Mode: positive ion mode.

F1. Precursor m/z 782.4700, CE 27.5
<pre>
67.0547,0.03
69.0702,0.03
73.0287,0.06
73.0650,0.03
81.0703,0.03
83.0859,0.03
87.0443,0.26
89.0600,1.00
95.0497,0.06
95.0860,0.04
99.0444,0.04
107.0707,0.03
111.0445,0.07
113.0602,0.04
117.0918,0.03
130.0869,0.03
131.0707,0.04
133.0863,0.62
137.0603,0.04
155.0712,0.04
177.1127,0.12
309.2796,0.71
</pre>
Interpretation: By mass alone: 89.0600 C4H9O2+, 87.0443 C4H7O2+, 73.0287 C3H5O2+. The spectrum may be mixed. Observed at 3.6 min.

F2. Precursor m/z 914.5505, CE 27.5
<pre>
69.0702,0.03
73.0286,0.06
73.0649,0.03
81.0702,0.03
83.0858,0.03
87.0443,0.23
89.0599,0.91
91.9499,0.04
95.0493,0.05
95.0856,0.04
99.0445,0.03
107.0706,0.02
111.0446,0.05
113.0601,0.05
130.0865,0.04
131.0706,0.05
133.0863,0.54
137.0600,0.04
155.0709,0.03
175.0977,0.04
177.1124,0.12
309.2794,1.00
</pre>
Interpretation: By mass alone: 89.0599 C4H9O2+, 87.0443 C4H7O2+, 73.0286 C3H5O2+. The spectrum may be mixed. Observed at 3.5 min.

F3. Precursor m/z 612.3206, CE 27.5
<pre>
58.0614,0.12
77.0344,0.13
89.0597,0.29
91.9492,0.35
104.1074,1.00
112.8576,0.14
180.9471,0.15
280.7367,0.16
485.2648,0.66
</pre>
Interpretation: By mass alone: 104.1074 C5H14NO+, 89.0597 C4H9O2+. Observed at 3.5 min.

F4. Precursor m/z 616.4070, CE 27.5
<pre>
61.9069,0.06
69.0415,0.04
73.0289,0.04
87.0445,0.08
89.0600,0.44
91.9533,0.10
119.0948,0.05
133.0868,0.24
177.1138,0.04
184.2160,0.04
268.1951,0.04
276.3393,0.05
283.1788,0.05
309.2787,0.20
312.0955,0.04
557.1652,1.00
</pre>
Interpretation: By mass alone: 89.0600 C4H9O2+, 87.0445 C4H7O2+. The spectrum may be mixed. Observed at 3.6 min.

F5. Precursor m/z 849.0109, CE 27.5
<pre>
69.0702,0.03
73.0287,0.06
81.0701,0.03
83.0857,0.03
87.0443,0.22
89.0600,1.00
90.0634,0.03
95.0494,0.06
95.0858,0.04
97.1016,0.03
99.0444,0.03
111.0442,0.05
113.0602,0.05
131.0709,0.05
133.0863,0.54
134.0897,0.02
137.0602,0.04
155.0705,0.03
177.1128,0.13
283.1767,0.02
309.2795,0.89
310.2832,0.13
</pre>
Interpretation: By mass alone: 89.0600 C4H9O2+, 87.0443 C4H7O2+, 73.0287 C3H5O2+. The spectrum may be mixed. Observed at 3.5 min.

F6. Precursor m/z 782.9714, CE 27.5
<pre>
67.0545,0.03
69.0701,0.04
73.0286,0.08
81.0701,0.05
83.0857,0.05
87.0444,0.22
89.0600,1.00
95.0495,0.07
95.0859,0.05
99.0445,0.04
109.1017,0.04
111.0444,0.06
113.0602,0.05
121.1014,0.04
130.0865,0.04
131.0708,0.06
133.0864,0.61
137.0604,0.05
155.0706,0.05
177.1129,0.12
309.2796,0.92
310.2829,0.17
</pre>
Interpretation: By mass alone: 95.0859 C7H11+, 89.0600 C4H9O2+, 87.0444 C4H7O2+, 81.0701 C6H9+, 73.0286 C3H5O2+. The spectrum may be mixed. Observed at 3.6 min.

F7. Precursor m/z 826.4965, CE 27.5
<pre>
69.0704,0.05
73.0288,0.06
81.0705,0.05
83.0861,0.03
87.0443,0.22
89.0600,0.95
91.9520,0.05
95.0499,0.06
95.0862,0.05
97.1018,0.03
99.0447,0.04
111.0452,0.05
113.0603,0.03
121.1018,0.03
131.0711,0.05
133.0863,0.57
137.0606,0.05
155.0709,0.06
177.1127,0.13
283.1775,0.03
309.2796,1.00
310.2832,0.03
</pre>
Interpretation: By mass alone: 111.0452 C6H7O2+, 89.0600 C4H9O2+, 87.0443 C4H7O2+, 73.0288 C3H5O2+, 69.0704 C5H9+. The spectrum may be mixed. Observed at 3.6 min.

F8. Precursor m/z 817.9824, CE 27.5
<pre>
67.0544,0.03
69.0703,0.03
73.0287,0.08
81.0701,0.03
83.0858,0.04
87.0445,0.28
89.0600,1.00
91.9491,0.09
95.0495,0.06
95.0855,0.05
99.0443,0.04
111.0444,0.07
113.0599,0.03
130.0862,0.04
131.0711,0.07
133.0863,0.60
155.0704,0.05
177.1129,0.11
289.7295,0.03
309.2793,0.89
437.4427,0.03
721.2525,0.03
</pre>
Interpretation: By mass alone: 89.0600 C4H9O2+, 87.0445 C4H7O2+, 73.0287 C3H5O2+. The spectrum may be mixed. Observed at 3.6 min.

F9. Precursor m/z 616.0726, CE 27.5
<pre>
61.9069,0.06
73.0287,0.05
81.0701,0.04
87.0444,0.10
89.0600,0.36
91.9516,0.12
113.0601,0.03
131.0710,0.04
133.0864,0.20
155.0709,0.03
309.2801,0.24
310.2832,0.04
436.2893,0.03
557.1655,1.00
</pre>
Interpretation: By mass alone: 89.0600 C4H9O2+, 87.0444 C4H7O2+. The spectrum may be mixed. Observed at 3.6 min.

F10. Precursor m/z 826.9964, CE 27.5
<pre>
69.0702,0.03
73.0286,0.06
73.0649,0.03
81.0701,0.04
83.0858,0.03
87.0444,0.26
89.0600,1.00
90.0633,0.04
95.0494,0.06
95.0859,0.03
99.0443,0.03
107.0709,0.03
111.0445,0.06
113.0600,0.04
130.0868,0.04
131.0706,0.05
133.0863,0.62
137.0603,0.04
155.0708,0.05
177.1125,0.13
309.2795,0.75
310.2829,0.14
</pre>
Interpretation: By mass alone: 89.0600 C4H9O2+, 87.0444 C4H7O2+, 73.0286 C3H5O2+. The spectrum may be mixed. Observed at 3.5 min.

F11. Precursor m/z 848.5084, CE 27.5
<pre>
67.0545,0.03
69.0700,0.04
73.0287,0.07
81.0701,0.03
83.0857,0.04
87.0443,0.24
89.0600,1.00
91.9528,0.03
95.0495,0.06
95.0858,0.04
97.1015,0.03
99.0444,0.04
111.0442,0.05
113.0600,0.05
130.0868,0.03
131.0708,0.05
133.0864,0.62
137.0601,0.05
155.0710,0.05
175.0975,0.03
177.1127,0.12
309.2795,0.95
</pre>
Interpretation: By mass alone: 89.0600 C4H9O2+, 87.0443 C4H7O2+, 73.0287 C3H5O2+. The spectrum may be mixed. Observed at 3.5 min.

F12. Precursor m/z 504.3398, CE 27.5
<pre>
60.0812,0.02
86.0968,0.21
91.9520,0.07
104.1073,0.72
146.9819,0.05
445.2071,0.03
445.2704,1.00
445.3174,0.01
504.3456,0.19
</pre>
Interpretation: Tentatively the lipid LPC O-16:0 (C24H52NO6P, [M+Na]+). Observed at 3.6 min.
Fragment ions: 86.0968 C5H12N+; 104.1073 C5H14NO+; 146.9819 C2H5NaO4P+; 445.2704 C21H43NaO6P+ loss of C3H9N; 504.3456 precursor

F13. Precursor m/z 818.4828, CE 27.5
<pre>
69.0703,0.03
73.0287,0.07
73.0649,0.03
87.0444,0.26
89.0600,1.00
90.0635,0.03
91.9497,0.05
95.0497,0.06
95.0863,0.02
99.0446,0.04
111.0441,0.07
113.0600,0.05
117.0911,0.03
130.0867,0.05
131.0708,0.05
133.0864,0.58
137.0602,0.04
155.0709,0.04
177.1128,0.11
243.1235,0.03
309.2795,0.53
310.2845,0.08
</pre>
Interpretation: By mass alone: 89.0600 C4H9O2+, 87.0444 C4H7O2+, 73.0287 C3H5O2+. The spectrum may be mixed. Observed at 3.5 min.

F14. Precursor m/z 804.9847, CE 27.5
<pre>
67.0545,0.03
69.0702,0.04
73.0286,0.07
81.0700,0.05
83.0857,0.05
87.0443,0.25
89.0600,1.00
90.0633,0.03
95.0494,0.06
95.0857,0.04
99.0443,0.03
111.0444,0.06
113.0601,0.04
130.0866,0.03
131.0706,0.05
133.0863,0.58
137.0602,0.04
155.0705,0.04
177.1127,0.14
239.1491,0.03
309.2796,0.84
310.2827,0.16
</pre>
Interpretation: By mass alone: 89.0600 C4H9O2+, 87.0443 C4H7O2+, 81.0700 C6H9+, 73.0286 C3H5O2+. The spectrum may be mixed. Observed at 3.6 min.

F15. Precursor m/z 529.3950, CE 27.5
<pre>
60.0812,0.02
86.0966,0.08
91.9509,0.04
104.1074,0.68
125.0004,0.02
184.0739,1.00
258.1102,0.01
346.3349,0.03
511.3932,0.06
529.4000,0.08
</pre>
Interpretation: By mass alone: 104.1074 C5H14NO+, 86.0966 C5H12N+. Formula candidates: C25H58N2O7P+ (score 0.09, explains 86%). Observed at 3.6 min.

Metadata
MS platform: Thermo Q Exactive Orbitrap
Sample metadata: run type: pooled QC; chromatography: Reversed phase; Thermo Acclaim C30 (150 x 2.1mm,3um); material: Blood (plasma)
Project: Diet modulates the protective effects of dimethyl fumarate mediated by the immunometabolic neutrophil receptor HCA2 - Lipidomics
